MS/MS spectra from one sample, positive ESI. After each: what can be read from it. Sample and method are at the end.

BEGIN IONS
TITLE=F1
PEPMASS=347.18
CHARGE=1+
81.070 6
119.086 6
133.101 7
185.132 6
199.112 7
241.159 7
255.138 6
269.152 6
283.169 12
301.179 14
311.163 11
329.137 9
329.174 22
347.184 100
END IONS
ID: Probably not a sample metabolite as such: calcium adduct ion, CaC15H33NO3S+. Confidence 0.51. It comes off at 439 s.

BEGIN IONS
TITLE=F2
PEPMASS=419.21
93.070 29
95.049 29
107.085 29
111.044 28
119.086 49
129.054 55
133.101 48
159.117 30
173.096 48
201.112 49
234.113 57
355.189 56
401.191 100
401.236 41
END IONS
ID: Fragments with one fitting formula: 159.117 C12H15+, 133.101 C10H13+, 119.086 C9H11+, 107.085 C8H11+, 95.049 C6H7O+, 93.070 C7H9+. It comes off at 447 s.

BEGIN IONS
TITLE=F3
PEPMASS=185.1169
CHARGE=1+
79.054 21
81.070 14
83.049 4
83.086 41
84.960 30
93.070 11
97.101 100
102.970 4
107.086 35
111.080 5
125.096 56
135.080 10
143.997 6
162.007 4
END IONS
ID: Fragments with one fitting formula: 107.086 C8H11+, 97.101 C7H13+, 93.070 C7H9+, 83.086 C6H11+, 81.070 C6H9+, 79.054 C6H7+. It comes off at 429 s.

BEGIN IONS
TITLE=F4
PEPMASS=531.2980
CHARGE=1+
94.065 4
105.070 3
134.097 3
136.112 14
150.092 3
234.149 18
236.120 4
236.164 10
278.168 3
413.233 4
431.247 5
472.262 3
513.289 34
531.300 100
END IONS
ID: Fragments with one fitting formula: 150.092 C9H12NO+, 136.112 C9H14N+, 134.097 C9H12N+, 105.070 C8H9+, 94.065 C6H8N+. It comes off at 440 s.

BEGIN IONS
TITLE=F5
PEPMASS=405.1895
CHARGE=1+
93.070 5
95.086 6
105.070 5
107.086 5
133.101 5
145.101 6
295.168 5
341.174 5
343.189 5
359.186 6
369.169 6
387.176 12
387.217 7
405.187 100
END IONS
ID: Fragments with one fitting formula: 145.101 C11H13+, 133.101 C10H13+, 107.086 C8H11+, 105.070 C8H9+, 95.086 C7H11+, 93.070 C7H9+. It comes off at 438 s.

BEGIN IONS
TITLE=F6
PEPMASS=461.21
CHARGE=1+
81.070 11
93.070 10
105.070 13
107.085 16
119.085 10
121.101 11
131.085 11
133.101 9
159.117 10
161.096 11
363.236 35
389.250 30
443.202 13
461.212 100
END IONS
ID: Fragments with one fitting formula: 159.117 C12H15+, 133.101 C10H13+, 131.085 C10H11+, 121.101 C9H13+, 119.085 C9H11+, 107.085 C8H11+, 105.070 C8H9+, 93.070 C7H9+, 81.070 C6H9+. It comes off at 430 s.

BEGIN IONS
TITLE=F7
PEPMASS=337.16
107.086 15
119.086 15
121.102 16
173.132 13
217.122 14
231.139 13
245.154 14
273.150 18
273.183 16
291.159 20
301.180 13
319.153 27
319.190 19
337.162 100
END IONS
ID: Probably not a sample metabolite as such: calcium adduct ion, CaC13H31NO4S+. Confidence 0.57. It comes off at 441 s.

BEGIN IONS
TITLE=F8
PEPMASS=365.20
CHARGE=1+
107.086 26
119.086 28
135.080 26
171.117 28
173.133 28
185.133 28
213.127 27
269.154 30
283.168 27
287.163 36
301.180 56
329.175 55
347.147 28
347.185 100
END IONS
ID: Fragments with one fitting formula: 173.133 C13H17+, 171.117 C13H15+, 119.086 C9H11+, 107.086 C8H11+. It comes off at 445 s.

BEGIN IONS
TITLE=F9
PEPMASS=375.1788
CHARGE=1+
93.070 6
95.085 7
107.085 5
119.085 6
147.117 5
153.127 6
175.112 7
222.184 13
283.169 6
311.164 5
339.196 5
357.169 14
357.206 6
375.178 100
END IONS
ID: Fragments with one fitting formula: 147.117 C11H15+, 119.085 C9H11+, 107.085 C8H11+, 95.085 C7H11+, 93.070 C7H9+. It comes off at 440 s.

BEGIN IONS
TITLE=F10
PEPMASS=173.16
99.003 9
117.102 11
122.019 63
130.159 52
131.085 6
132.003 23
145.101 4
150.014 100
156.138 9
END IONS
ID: No annotation. It comes off at 435 s.

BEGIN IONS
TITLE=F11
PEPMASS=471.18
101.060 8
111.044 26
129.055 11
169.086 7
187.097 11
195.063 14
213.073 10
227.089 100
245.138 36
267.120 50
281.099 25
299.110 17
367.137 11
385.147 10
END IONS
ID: Fragments with one fitting formula: 101.060 C5H9O2+. It comes off at 437 s.

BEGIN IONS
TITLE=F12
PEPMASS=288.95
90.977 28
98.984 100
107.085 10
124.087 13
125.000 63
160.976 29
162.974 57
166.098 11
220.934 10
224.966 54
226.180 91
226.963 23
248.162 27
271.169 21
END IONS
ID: Unknown. It comes off at 448 s.

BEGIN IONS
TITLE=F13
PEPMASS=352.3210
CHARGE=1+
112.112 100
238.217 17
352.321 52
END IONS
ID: Fragments with one fitting formula: 112.112 C7H14N+. It comes off at 444 s.

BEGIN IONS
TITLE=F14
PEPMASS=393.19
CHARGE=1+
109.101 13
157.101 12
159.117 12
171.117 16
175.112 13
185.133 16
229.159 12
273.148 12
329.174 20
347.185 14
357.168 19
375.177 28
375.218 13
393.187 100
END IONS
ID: Fragments with one fitting formula: 171.117 C13H15+, 159.117 C12H15+, 157.101 C12H13+, 109.101 C8H13+. It comes off at 442 s.

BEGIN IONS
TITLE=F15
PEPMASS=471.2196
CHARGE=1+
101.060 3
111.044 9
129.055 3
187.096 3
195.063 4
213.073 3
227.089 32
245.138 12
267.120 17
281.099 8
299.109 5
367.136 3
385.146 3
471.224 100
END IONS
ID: Unknown. It comes off at 437 s.

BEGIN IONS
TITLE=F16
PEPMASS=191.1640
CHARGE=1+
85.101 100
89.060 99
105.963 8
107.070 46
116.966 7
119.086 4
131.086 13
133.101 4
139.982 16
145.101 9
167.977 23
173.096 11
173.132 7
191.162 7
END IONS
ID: Fragments with one fitting formula: 107.070 C4H11O3+, 89.060 C4H9O2+, 85.101 C6H13+. Possible markers: 89.060 (polyethylene glycol unit). It comes off at 448 s.

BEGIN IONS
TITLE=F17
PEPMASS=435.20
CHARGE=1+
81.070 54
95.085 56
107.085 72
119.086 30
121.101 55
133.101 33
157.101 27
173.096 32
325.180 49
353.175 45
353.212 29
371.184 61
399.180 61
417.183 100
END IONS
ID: Fragments with one fitting formula: 157.101 C12H13+, 133.101 C10H13+, 121.101 C9H13+, 119.086 C9H11+, 107.085 C8H11+, 95.085 C7H11+, 81.070 C6H9+. It comes off at 433 s.

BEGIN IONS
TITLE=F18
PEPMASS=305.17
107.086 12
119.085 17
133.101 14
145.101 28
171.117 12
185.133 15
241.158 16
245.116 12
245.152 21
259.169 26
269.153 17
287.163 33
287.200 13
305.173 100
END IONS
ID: Probably not a sample metabolite as such: calcium adduct ion, CaC13H31NO2S+. Confidence 0.53. It comes off at 432 s.

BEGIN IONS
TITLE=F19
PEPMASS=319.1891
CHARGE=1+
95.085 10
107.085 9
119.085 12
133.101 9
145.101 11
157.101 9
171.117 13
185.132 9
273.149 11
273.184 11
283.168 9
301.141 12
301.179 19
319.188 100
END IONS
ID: Fragments with one fitting formula: 171.117 C13H15+, 157.101 C12H13+, 145.101 C11H13+, 133.101 C10H13+, 119.085 C9H11+, 107.085 C8H11+, 95.085 C7H11+. It comes off at 437 s.

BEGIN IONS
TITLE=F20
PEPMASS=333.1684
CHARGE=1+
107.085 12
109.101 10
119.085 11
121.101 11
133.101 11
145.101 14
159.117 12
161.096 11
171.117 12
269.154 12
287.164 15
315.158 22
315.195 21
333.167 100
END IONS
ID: Fragments with one fitting formula: 171.117 C13H15+, 159.117 C12H15+, 145.101 C11H13+, 133.101 C10H13+, 121.101 C9H13+, 119.085 C9H11+, 109.101 C8H13+, 107.085 C8H11+. It comes off at 436 s.

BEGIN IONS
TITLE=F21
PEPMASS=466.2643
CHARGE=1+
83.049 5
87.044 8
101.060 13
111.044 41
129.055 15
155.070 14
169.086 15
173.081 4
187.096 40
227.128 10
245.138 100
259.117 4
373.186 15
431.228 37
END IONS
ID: Fragments with one fitting formula: 87.044 C4H7O2+, 83.049 C5H7O+. It comes off at 437 s.

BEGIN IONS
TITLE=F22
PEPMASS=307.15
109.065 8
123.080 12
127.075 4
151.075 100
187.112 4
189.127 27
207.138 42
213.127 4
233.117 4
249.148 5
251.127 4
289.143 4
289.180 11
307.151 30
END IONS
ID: Unknown. It comes off at 430 s.

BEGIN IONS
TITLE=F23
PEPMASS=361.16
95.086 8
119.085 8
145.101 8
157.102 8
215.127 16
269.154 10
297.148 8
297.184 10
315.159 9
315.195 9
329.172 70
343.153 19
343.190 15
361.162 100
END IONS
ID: Fragments with one fitting formula: 157.102 C12H13+, 145.101 C11H13+, 119.085 C9H11+, 95.086 C7H11+. It comes off at 440 s.

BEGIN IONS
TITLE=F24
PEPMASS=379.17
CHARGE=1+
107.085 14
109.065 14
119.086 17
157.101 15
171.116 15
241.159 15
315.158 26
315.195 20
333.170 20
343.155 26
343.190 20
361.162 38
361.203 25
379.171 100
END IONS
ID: Fragments with one fitting formula: 171.116 C13H15+, 157.101 C12H13+, 119.086 C9H11+, 109.065 C7H9O+, 107.085 C8H11+. It comes off at 432 s.

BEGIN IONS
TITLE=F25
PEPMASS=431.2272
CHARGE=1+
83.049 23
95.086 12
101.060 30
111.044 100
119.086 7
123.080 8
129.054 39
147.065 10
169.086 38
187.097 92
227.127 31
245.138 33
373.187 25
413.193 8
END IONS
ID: Fragments with one fitting formula: 119.086 C9H11+, 95.086 C7H11+, 83.049 C5H7O+. It comes off at 438 s.

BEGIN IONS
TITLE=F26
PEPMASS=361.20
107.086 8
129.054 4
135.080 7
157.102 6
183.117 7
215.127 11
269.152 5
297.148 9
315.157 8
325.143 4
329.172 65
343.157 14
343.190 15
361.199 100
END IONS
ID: Fragments with one fitting formula: 157.102 C12H13+, 107.086 C8H11+. It comes off at 440 s.

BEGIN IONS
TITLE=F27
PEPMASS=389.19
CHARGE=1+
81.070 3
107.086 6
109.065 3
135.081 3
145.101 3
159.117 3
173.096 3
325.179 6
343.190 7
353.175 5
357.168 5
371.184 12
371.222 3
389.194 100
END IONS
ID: Fragments with one fitting formula: 159.117 C12H15+, 145.101 C11H13+, 135.081 C9H11O+, 107.086 C8H11+, 81.070 C6H9+. It comes off at 440 s.

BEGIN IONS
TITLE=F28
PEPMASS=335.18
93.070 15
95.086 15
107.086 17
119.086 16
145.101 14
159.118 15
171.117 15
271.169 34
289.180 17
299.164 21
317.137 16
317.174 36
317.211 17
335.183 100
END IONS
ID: Probably not a sample metabolite as such: calcium adduct ion, CaC14H33NO3S+. Confidence 0.57. It comes off at 442 s.

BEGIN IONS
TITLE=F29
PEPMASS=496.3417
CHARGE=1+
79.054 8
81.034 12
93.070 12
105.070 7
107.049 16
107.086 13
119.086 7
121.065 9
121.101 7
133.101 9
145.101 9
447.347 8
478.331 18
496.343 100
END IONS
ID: Fragments with one fitting formula: 145.101 C11H13+, 133.101 C10H13+, 121.101 C9H13+, 121.065 C8H9O+, 119.086 C9H11+, 107.086 C8H11+, 105.070 C8H9+, 93.070 C7H9+, 81.034 C5H5O+, 79.054 C6H7+. It comes off at 434 s.

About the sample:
Source given for the study: environmental samples
Acquired on: Q Exactive
Study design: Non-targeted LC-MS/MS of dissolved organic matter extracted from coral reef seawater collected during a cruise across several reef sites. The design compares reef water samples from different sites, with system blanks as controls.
This injection: material: coral reef seawater dissolved organic matter; extract: PPL solid phase extraction; setting: coral reef
Data set: Coral Reef DOM - HRAMP
